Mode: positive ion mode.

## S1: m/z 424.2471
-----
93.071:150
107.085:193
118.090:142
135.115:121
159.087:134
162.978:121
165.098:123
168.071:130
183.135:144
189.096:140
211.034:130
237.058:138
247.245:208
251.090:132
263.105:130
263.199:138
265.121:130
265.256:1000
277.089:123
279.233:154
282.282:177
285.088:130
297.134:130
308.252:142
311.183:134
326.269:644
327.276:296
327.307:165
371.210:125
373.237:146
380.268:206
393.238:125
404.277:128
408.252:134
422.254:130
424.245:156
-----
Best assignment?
Best ion formula, uncertain: C19H39NO7P+. Observed at 353 s.

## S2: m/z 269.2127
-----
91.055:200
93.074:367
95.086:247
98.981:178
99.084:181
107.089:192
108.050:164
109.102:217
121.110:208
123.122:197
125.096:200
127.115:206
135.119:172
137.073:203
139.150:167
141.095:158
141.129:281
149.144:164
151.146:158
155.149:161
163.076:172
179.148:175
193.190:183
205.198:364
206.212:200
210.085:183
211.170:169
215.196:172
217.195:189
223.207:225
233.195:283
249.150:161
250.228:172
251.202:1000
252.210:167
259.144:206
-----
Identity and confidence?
The ion is C16H29O3+. Some main peaks are unassigned, so the spectrum may be mixed. Observed at 349 s.

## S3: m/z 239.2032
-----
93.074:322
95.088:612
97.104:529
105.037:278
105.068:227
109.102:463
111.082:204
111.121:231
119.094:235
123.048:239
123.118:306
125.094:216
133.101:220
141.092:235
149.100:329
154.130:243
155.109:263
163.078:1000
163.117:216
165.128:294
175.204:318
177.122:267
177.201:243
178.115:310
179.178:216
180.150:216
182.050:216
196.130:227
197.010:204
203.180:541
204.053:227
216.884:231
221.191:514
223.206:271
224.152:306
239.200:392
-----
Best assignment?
Best ion formula, uncertain: C15H27O2+. Some main peaks are unassigned, so the spectrum may be mixed. Observed at 336 s.

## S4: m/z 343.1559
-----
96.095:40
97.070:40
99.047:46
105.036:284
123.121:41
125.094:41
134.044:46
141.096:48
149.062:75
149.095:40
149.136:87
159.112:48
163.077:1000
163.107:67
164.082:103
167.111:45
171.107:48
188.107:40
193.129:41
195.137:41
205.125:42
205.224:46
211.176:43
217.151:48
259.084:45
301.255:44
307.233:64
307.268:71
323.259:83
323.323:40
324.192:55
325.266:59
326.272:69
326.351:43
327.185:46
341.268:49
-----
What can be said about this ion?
Tentatively Di(propylene glycol) dibenzoate, CC(COCC(C)OC(=O)c1ccccc1)OC(=O)c1ccccc1 (C20H22O5, [M+H]+). (p = 0.52). Observed at 349 s.
Peak assignments: 99.047 C5H7O2+; 149.062 C9H9O2+; 163.077 C10H11O2+; 205.125 C13H17O2+
Structure candidates for C20H22O5 [M+H]+, most likely first: Di(propylene glycol) dibenzoate, CC(COCC(C)OC(=O)c1ccccc1)OC(=O)c1ccccc1 (52%); 2-(2-benzoyloxypropoxy)propyl benzoate, CC(COC(=O)c1ccccc1)OCC(C)OC(=O)c1ccccc1 (7%); 3-(3-benzoyloxypropoxy)propyl benzoate, O=C(OCCCOCCCOC(=O)c1ccccc1)c1ccccc1 (7%); none of these (34%)

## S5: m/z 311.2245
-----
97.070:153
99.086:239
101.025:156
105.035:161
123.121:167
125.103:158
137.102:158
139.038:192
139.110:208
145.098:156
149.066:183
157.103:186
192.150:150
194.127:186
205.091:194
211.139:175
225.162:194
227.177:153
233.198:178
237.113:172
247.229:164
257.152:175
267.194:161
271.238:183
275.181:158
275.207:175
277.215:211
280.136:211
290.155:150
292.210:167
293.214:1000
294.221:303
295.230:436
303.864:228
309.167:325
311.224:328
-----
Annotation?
Best ion formula, uncertain: C18H31O4+. Some main peaks are unassigned, so the spectrum may be mixed. Observed at 340 s.

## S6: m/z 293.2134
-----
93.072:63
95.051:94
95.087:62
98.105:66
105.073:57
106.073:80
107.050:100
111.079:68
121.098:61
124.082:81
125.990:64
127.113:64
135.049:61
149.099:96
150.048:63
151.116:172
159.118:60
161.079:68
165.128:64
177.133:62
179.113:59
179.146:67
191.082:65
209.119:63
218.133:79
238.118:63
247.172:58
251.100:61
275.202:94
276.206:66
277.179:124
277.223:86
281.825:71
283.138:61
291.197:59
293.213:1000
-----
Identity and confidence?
Best ion formula, uncertain: C18H29O3+. Observed at 341 s.

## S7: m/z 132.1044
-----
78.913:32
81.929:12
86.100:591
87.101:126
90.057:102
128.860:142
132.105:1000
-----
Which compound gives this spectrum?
Losses from the precursor: C3H6 to 90.057, CH2O2 to 86.100. Low-mass fragments fit 90.057 C3H8NO2+. Observed at 340 s.

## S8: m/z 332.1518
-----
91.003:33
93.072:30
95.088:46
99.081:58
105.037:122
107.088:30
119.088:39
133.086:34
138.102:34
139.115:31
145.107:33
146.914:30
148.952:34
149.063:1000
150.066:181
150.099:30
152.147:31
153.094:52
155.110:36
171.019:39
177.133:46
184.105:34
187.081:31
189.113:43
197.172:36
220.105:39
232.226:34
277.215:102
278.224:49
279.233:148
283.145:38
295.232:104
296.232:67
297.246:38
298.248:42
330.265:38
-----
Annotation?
Best ion formula, uncertain: C18H22NO5+. This scan alone may not settle the call. Some main peaks are unassigned, so the spectrum may be mixed. Observed at 317 s.

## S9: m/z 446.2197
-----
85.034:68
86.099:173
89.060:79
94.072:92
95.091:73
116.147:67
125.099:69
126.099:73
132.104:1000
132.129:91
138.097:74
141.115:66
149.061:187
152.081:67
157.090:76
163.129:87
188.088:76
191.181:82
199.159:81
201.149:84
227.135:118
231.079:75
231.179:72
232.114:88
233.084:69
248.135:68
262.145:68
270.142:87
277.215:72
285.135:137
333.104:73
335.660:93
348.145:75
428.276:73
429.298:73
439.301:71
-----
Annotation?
Low-mass fragments fit 125.099 C8H13O+, 89.060 C4H9O2+. Observed at 332 s.

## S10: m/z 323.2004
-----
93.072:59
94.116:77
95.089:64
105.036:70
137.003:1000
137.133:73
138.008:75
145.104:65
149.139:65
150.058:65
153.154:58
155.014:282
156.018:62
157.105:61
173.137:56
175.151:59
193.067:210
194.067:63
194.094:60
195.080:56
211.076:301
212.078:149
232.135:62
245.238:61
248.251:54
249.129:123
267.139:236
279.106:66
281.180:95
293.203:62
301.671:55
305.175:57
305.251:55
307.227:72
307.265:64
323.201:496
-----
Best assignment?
Best ion formula, uncertain: C15H32O5P+. This scan alone may not settle the call. Observed at 350 s.

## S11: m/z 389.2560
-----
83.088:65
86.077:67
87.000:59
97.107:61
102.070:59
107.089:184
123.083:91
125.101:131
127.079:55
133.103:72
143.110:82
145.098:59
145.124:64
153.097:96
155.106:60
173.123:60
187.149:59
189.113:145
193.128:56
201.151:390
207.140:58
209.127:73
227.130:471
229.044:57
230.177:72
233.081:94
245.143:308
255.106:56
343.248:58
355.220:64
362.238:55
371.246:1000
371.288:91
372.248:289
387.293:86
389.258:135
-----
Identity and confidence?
Best ion formula, uncertain: C20H37O7+. Observed at 334 s.
Peak assignments: 83.088 C6H11+; 123.083 C8H11O+; 133.103 C10H13+; 145.124 C8H17O2+; 187.149 C14H19+; 189.113 C9H17O4+; 201.151 C11H21O3+; 207.140 C13H19O2+; 227.130 C12H19O4+; 245.143 C12H21O5+; 343.248 C19H35O5+; 371.246 C20H35O6+; 389.258 C20H37O7+ (precursor)

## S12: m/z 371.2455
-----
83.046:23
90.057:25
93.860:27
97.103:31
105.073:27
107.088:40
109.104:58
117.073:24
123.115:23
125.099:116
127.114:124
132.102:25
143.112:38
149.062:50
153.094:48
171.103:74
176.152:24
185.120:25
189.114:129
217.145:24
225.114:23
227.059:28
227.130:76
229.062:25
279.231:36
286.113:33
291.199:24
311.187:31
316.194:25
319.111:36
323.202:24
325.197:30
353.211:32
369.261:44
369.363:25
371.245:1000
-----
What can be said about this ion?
Best ion formula, uncertain: C20H35O6+. This ion alone may not settle the call. Observed at 334 s.

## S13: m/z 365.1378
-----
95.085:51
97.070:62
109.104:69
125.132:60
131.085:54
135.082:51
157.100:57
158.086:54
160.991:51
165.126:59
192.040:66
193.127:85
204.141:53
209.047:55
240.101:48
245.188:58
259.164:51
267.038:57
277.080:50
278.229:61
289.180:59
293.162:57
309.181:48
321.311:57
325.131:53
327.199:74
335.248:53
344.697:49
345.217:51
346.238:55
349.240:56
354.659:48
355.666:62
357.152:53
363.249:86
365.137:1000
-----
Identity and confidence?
The ion is C20H22NaO5+. This ion alone may not settle the call. Observed at 342 s.

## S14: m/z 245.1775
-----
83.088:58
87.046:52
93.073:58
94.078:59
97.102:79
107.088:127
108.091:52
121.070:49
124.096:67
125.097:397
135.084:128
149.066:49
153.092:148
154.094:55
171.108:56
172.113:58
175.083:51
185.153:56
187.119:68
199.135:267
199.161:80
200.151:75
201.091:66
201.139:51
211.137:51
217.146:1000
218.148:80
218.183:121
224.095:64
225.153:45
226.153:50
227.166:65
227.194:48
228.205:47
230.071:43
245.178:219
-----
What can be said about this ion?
Tentatively Diethyl azelate, CCOC(=O)CCCCCCCC(=O)OCC (C13H24O4, [M+H]+). (p = 0.60). Observed at 341 s.
Peak assignments: 87.046 C4H7O2+; 97.102 C7H13+; 107.088 C8H11+; 125.097 C8H13O+; 199.135 C11H19O3+; 211.137 C12H19O3+; 217.146 C11H21O4+; 227.166 C13H23O3+; 245.178 C13H25O4+ (precursor)
Structure candidates for C13H24O4 [M+H]+, most likely first: Diethyl azelate, CCOC(=O)CCCCCCCC(=O)OCC (60%); diethyl 2-methyloctanedioate, CCOC(=O)CCCCCC(C)C(=O)OCC (3%); none of these (37%)

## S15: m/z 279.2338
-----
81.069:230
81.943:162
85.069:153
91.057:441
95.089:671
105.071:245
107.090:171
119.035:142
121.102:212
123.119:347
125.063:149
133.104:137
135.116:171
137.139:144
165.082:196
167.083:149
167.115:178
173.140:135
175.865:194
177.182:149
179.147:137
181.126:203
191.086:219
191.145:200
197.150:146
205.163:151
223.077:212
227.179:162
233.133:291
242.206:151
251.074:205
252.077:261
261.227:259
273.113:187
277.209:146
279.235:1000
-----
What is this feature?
Best ion formula, uncertain: C18H31O2+. Some main peaks are unassigned, so the spectrum may be mixed. Observed at 353 s.

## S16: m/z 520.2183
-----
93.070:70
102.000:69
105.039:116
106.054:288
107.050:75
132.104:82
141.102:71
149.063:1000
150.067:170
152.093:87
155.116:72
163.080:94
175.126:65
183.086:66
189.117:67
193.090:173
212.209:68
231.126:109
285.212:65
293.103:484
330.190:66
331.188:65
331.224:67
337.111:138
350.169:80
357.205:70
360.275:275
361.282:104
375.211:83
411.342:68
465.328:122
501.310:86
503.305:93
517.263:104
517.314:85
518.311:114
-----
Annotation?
Ion C26H34NO10+, likely [M+NH4]+ of C26H30O10; structure open. This scan alone may not settle the call. (p = 0.87). Observed at 335 s.
Peak assignments: 93.070 C7H9+; 107.050 C7H7O+; 149.063 C9H9O2+; 152.093 C5H14NO4+; 183.086 C6H15O6+; 231.126 C11H19O5+; 293.103 C15H17O6+; 330.190 C23H24NO+
Structure candidates for C26H30O10 [M+NH4]+, most likely first: O=C(CCC(=O)OCCOCCOC(=O)c1ccccc1)OCCOCCOC(=O)c1ccccc1 (in silico) (19%); none of these (81%)

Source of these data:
Sample origin: Homo sapiens
MS platform: maXis
Preparation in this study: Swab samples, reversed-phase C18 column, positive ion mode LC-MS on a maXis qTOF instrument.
Material: swab, ear
Method: C18 column, positive mode, maXis
Title: Surferbiome Morocco
Accession: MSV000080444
